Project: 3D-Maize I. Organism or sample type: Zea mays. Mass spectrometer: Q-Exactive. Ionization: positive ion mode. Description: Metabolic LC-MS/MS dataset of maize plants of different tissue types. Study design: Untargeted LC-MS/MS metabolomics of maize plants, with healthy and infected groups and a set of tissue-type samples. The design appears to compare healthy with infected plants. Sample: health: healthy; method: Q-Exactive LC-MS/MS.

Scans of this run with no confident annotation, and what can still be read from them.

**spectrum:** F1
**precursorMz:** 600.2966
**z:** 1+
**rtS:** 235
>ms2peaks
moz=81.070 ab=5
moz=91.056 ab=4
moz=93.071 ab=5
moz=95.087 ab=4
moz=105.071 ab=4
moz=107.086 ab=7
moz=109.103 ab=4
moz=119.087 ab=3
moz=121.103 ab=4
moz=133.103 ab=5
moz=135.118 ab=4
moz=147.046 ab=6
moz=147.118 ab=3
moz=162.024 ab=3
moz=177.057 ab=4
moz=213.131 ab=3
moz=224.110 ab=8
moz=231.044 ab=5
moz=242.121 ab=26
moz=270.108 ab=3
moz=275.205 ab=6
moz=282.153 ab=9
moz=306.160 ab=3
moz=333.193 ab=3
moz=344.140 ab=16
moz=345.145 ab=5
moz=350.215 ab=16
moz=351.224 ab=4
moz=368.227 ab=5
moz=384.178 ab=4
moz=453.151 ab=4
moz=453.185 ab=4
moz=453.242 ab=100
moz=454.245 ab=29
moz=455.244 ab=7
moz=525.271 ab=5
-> Small ions: 107.086 C8H11+, 81.070 C6H9+.

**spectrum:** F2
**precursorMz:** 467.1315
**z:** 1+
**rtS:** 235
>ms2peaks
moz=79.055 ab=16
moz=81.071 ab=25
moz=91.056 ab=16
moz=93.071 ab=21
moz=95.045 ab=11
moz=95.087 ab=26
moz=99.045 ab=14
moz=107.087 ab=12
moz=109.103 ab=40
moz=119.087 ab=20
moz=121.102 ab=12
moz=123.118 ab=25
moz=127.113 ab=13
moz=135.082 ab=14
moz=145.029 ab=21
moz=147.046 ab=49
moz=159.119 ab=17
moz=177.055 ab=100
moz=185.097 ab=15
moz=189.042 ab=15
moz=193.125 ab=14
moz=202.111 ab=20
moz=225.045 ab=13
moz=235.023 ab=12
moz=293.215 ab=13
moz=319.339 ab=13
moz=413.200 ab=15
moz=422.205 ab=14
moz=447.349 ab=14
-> Small ions: 127.113 C8H15O+, 121.102 C9H13+.

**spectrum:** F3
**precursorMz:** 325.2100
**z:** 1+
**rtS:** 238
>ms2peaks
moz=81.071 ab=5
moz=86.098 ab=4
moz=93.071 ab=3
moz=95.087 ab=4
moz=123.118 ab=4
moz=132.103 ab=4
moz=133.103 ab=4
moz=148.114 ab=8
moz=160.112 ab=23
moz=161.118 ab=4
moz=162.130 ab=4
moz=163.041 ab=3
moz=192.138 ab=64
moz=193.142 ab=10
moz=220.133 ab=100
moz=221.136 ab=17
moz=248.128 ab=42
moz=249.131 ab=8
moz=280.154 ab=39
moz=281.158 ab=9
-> C17H29N2O4+; most likely C17H25NO4 as [M+NH4]+. No structure assigned. Confidence 0.71.
Ranked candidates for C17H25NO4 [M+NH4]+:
- COCC(=O)N(c1c(C)cccc1C)C(C)C(=O)OC(C)C 0.34
- other 0.66
Annotated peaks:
- 280.154: C15H22NO4+ loss of C2H7N
- 248.128: C14H18NO3+ loss of C3H11NO
- 220.133: C13H18NO2+
- 192.138: C12H18NO+
- 160.112: C11H14N+

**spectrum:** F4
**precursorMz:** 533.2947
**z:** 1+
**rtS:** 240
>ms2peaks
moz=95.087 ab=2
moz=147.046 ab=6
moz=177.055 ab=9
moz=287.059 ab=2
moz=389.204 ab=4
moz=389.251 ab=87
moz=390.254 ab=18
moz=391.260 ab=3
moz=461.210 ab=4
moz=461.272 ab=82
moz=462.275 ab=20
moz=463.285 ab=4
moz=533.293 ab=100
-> C24H46NaO11+; most likely C24H46O11 as [M+Na]+. No structure assigned. Confidence 0.71.
Annotated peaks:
- 533.293: precursor
- 461.272: C21H42NaO9+ loss of C3H4O2
- 389.251: C18H38NaO7+
- 389.204: C15H33O11+
- 177.055: C10H9O3+

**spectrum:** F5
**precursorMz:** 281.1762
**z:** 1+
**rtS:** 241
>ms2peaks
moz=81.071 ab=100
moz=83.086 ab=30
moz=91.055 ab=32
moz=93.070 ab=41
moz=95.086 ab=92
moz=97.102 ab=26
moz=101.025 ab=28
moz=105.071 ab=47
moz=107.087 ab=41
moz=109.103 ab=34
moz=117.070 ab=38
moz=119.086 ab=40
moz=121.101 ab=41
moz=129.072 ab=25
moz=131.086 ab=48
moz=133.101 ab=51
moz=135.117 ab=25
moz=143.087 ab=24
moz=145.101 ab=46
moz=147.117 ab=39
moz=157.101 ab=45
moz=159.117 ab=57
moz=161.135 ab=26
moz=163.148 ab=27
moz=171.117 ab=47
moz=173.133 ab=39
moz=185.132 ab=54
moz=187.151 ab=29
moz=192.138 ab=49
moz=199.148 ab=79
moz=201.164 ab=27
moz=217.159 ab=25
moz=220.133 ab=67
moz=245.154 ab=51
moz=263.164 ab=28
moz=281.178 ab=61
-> Tentatively CC1CCCC=CC2CC(O)CC2C(O)C=CC(=O)O1 or a related isomer (C16H24O4, [M+H]+). Confidence 0.59.
Ranked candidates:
- CC1CCCC=CC2CC(O)CC2C(O)C=CC(=O)O1 as [M+H]+ 0.48
- 6alpha-hydroxybrefeldin C, CC1CCCC=CC2CCC(O)C2C(O)C=CC(=O)O1 as [M+H]+ 0.06
- CC(O)CCCC=CC1CCC(O)(C(O)C=CC(=O)O)C1 as [M+H-H2O]+ 0.05
- 4-epi-8alpha-hydroxy-15-epi-brefeldin C, CC1CCCC=CC2C(O)CCC2C(O)C=CC(=O)O1 as [M+H]+ 0.04
- other 0.37
Annotated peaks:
- 281.178: precursor
- 263.164: C16H23O3+ loss of H2O
- 245.154: C16H21O2+ loss of 2 H2O
- 217.159: C15H21O+ loss of CH2O2 + H2O
- 201.164: C15H21+ loss of CH4O4
- 199.148: C15H19+ loss of CH6O4
- 185.132: C14H17+ loss of C2H8O4
- 173.133: C13H17+
- 171.117: C13H15+
- 163.148: C12H19+
- 159.117: C12H15+
- 147.117: C11H15+
- 145.101: C11H13+
- 135.117: C10H15+
- 133.101: C10H13+
- 131.086: C10H11+
- 121.101: C9H13+
- 119.086: C9H11+
- 117.070: C9H9+
- 97.102: C7H13+
- 95.086: C7H11+
- 93.070: C7H9+
- 91.055: C7H7+
- 83.086: C6H11+
- 81.071: C6H9+

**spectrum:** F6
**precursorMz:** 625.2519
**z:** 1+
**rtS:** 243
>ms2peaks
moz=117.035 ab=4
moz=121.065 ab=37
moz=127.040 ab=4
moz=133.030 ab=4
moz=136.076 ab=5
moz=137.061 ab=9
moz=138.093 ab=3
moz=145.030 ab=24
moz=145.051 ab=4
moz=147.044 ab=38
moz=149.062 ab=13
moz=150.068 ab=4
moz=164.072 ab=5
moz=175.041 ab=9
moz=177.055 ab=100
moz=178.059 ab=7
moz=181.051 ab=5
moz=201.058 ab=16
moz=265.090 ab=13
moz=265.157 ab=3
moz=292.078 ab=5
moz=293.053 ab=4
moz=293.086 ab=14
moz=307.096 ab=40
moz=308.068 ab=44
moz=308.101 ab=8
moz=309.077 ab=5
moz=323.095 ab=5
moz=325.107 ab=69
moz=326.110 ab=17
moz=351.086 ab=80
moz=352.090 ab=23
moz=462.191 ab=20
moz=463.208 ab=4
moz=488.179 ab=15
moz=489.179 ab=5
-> Likely Grossamide or its isomer, COc1cc(C2Oc3c(OC)cc(C=CC(=O)NCCc4ccc(O)cc4)cc3C2C(=O)NCCc2ccc(O)cc2)ccc1O or a close isomer (C36H36N2O8, [M+H]+). Confidence 0.73.
Ranked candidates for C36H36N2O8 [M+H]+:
- Grossamide or its isomer, COc1cc(C2Oc3c(OC)cc(C=CC(=O)NCCc4ccc(O)cc4)cc3C2C(=O)NCCc2ccc(O)cc2)ccc1O 0.23
- COc1cc(C=C(C(=O)NCCc2ccc(O)cc2)C(=Cc2ccc(O)c(OC)c2)C(=O)NCCc2ccc(O)cc2)ccc1O 0.04
- other 0.73
Annotated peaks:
- 462.191: C27H28NO6+
- 351.086: C20H15O6+
- 325.107: C19H17O5+
- 309.077: C18H13O5+
- 308.068: C18H12O5+•
- 307.096: C19H15O4+
- 265.090: C20H11N+•
- 177.055: C10H9O3+
- 164.072: C9H10NO2+
- 147.044: C9H7O2+
- 136.076: C8H10NO+
- 121.065: C8H9O+

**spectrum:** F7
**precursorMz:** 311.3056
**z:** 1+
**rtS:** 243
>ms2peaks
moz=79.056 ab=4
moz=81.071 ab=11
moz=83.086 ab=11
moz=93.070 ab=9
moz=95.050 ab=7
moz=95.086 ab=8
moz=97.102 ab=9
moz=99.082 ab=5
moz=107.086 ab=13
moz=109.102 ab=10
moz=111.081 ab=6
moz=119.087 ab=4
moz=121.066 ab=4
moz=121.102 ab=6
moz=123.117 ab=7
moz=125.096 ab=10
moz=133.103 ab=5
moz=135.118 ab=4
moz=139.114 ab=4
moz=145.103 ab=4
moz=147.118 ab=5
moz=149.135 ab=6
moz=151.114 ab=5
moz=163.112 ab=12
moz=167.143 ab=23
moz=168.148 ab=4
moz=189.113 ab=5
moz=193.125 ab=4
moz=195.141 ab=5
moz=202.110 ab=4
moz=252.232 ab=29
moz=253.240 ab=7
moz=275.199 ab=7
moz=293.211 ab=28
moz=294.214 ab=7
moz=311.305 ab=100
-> Ion formula C19H39N2O+; adduct and structure open. This scan alone may not settle the call. Confidence 0.93.
Annotated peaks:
- 311.305: precursor
- 252.232: C16H30NO+ loss of C3H9N
- 167.143: C11H19O+
- 163.112: C11H15O+
- 125.096: C8H13O+
- 123.117: C9H15+
- 121.102: C9H13+
- 111.081: C7H11O+
- 109.102: C8H13+
- 107.086: C8H11+
- 97.102: C7H13+
- 95.086: C7H11+
- 95.050: C6H7O+
- 93.070: C7H9+
- 83.086: C6H11+

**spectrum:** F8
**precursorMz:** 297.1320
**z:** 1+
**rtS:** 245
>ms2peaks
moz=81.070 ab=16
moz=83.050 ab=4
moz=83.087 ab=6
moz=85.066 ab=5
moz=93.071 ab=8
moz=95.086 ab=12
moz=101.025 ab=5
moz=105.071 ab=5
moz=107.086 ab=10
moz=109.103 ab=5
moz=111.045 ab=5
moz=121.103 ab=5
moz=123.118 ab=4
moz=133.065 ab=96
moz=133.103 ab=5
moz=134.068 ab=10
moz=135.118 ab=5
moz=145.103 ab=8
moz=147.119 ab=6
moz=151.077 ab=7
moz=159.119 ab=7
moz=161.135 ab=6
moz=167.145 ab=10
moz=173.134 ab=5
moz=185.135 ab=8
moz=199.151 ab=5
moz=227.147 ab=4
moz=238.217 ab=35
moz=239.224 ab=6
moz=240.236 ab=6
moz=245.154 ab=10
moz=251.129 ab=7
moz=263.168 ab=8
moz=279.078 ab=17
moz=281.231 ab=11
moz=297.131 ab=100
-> Small ions: 107.086 C8H11+, 95.086 C7H11+, 81.070 C6H9+.

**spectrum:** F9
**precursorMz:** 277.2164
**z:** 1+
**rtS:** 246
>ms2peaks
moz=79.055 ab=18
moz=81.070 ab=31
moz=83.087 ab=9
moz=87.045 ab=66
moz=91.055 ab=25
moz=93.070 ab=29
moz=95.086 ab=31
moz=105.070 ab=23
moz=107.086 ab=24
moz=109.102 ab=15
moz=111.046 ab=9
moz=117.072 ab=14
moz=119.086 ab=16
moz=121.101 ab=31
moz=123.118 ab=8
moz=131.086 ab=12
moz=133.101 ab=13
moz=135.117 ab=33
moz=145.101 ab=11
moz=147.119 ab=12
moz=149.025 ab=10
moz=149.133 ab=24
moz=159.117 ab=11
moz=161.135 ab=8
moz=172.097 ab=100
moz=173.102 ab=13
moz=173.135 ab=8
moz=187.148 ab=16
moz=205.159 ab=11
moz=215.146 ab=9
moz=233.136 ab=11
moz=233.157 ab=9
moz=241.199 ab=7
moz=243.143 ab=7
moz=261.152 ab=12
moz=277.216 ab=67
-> Ion formula C18H29O2+; adduct and structure open. Confidence 1.00.
Annotated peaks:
- 277.216: precursor
- 205.159: C14H21O+ loss of C4H8O
- 187.148: C14H19+ loss of C4H10O2
- 159.117: C12H15+
- 149.133: C11H17+
- 145.101: C11H13+
- 135.117: C10H15+
- 133.101: C10H13+
- 131.086: C10H11+
- 121.101: C9H13+
- 119.086: C9H11+
- 109.102: C8H13+
- 107.086: C8H11+
- 105.070: C8H9+
- 95.086: C7H11+
- 93.070: C7H9+
- 91.055: C7H7+
- 87.045: C4H7O2+
- 81.070: C6H9+
- 79.055: C6H7+

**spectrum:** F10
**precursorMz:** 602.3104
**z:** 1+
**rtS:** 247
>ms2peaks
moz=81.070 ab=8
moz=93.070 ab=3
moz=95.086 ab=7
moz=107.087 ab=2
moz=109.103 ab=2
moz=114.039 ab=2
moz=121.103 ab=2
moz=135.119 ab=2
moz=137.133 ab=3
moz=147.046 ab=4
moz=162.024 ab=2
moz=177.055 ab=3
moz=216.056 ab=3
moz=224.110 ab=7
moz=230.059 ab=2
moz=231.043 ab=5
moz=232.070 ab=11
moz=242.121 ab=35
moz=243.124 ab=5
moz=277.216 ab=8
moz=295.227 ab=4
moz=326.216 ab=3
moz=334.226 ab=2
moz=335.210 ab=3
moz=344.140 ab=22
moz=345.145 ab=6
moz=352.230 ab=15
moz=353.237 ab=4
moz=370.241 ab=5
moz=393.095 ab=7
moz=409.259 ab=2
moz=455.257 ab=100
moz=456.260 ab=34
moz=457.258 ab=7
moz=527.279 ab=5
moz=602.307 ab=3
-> Ion formula probably C28H48N3O9S+. This ion alone may not settle the call. Confidence 0.74.
Annotated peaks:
- 602.307: precursor
- 527.279: C26H43N2O7S+ loss of C2H5NO2
- 370.241: C20H36NO3S+
- 352.230: C20H34NO2S+
- 344.140: C12H26NO8S+
- 295.227: C18H31O3+
- 277.216: C18H29O2+
- 242.121: C12H20NO2S+
- 232.070: C8H12N2O6+•
- 224.110: C12H18NOS+
- 95.086: C7H11+
- 81.070: C6H9+

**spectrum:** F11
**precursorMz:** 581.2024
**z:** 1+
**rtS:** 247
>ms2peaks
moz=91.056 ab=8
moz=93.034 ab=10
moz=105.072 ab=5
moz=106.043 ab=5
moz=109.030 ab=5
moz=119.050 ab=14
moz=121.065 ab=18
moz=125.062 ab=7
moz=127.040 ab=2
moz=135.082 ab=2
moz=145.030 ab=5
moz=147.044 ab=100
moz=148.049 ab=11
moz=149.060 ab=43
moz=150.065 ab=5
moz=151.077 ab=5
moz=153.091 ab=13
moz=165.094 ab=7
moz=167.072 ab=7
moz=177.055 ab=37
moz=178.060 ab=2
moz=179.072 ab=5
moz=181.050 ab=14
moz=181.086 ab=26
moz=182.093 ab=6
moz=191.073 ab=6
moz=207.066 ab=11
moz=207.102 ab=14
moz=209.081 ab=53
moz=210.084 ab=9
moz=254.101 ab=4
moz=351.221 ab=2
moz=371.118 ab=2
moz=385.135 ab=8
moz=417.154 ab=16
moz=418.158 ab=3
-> Ion formula probably C31H33O11+. Confidence 0.51.
Annotated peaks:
- 417.154: C22H25O8+
- 209.081: C11H13O4+
- 207.102: C12H15O3+
- 207.066: C11H11O4+
- 181.086: C10H13O3+
- 181.050: C9H9O4+
- 177.055: C10H9O3+
- 153.091: C9H13O2+
- 149.060: C9H9O2+
- 147.044: C9H7O2+
- 121.065: C8H9O+
- 119.050: C8H7O+
- 93.034: C6H5O+

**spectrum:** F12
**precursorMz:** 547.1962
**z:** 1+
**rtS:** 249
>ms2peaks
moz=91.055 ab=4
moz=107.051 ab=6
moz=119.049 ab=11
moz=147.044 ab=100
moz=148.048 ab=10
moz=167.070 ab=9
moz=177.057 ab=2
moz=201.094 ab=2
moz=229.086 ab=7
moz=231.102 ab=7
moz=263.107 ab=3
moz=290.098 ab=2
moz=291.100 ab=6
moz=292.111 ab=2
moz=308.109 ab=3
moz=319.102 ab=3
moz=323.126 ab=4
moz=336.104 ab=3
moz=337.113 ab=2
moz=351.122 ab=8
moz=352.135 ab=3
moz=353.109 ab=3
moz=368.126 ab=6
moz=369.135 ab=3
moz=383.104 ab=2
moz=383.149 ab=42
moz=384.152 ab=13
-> C31H31O9+; most likely C31H30O9 as [M+H]+. No structure assigned. Confidence 0.75.
Annotated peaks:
- 383.149: C22H23O6+
- 351.122: C21H19O5+
- 231.102: C14H15O3+
- 229.086: C14H13O3+
- 167.070: C9H11O3+
- 147.044: C9H7O2+
- 119.049: C8H7O+

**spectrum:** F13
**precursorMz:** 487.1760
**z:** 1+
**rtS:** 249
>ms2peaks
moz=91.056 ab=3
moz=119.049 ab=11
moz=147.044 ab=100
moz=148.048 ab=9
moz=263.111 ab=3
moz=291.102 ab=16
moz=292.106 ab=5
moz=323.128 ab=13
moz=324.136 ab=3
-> C29H27O7+; most likely C29H26O7 as [M+H]+. No structure assigned. Confidence 0.74.
Annotated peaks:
- 323.128: C20H19O4+
- 291.102: C19H15O3+
- 147.044: C9H7O2+
- 119.049: C8H7O+

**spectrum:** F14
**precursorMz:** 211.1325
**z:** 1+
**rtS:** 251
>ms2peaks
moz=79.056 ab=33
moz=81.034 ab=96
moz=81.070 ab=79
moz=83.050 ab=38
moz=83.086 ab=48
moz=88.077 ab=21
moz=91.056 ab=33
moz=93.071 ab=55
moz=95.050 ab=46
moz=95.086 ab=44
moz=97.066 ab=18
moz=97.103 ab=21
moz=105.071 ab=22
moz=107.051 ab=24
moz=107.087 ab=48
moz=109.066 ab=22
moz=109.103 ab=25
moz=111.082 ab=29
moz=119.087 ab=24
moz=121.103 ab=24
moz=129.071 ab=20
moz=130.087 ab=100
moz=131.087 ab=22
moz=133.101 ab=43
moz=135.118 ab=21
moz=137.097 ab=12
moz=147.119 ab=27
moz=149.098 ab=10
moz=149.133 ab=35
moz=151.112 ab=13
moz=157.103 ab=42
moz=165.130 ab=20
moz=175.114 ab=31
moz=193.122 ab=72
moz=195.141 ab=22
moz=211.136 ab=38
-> C12H19O3+; most likely C12H18O3 as [M+H]+. No structure assigned.

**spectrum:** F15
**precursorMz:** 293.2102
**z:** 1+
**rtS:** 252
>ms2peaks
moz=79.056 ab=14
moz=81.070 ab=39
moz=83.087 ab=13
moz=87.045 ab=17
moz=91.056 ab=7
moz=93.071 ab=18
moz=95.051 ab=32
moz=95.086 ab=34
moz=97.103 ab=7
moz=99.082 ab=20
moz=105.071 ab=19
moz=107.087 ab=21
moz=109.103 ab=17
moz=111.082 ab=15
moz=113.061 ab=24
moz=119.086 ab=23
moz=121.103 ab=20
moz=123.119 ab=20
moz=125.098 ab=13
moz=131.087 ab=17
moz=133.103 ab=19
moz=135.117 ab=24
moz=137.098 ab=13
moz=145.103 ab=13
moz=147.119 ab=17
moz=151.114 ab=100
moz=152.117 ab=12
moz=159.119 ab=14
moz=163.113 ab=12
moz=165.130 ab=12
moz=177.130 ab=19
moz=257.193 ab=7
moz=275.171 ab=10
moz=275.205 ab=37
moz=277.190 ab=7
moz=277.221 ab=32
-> Small ions: 135.117 C10H15+, 119.086 C9H11+, 95.086 C7H11+, 81.070 C6H9+.

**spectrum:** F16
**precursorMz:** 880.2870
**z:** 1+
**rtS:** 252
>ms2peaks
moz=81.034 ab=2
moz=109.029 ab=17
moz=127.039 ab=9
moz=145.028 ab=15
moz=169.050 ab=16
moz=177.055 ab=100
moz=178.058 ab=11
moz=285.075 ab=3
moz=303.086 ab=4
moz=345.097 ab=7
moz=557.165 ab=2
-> Tentatively COc1cc(C=CC(=O)OCC2OC(COC(C)=O)(OC3OC(COC(C)=O)C(O)C(OC(C)=O)C3OC(C)=O)C(OC(=O)C=Cc3ccc(O)c(OC)c3)C2O)ccc1O or a related isomer (C40H46O21, [M+NH4]+). Likely class: Carboxylic acids and derivatives. Confidence 0.53.
Ranked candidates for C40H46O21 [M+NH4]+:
- COc1cc(C=CC(=O)OCC2OC(COC(C)=O)(OC3OC(COC(C)=O)C(OC(C)=O)C(O)C3OC(C)=O)C(OC(=O)C=Cc3ccc(O)c(OC)c3)C2O)ccc1O 0.30
- COc1cc(C=CC(=O)OCC2OC(COC(C)=O)(OC3OC(COC(C)=O)C(O)C(OC(C)=O)C3OC(C)=O)C(OC(=O)C=Cc3ccc(O)c(OC)c3)C2O)ccc1O 0.19
- COc1cc(C=CC(=O)OCC2OC(COC(C)=O)(OC3OC(COC(C)=O)C(OC(C)=O)C(OC(C)=O)C3O)C(OC(=O)C=Cc3ccc(O)c(OC)c3)C2O)ccc1O 0.09
- other 0.42
Annotated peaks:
- 345.097: C18H17O7+
- 303.086: C16H15O6+
- 177.055: C10H9O3+
- 169.050: C8H9O4+
- 145.028: C9H5O2+
- 127.039: C6H7O3+
- 109.029: C6H5O2+
